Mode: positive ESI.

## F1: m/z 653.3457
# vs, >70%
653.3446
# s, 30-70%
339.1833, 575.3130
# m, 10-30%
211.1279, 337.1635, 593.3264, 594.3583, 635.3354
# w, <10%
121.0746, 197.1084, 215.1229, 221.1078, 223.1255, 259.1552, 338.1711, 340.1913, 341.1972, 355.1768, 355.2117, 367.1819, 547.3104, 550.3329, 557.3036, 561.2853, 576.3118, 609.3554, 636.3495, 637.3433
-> Losses from the precursor: H2O to 635.3354, CO2 to 609.3554. It comes off at 6.9 min.

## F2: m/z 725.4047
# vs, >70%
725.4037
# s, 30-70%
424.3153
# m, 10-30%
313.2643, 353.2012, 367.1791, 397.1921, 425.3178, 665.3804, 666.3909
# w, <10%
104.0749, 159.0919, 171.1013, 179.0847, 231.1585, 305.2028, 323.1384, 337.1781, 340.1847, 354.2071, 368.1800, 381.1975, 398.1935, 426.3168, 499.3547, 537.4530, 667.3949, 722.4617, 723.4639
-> Losses from the precursor: C2H4O2 to 665.3804. Fragments with one fitting formula: 171.1013 C9H15O3+, 159.0919 C10H11N2+. It comes off at 7.4 min.

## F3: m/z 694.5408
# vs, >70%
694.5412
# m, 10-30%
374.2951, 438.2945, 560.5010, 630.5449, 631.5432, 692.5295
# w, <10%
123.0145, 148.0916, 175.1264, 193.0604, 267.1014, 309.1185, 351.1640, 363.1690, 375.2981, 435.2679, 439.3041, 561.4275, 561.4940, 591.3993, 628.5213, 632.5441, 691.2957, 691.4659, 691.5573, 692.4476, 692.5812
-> Likely inorganic or metal-containing ion. A better scan would help confirm this. Estimated probability 0.51. It comes off at 10.6 min.

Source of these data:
Species: Sarcophyton glaucum
MS platform: maXis
Run details: method: C18 reverse phase, ESI positive, maXis; strain: S. glaucum clade F; latitude and longitude as deposited: 7.54 N, 134.47 E; material: soft coral crude extract; setting: West Channel; extract: dichloromethane-methanol (1:1)
Data set: Sarcophyton coral samples from Palau
Accession: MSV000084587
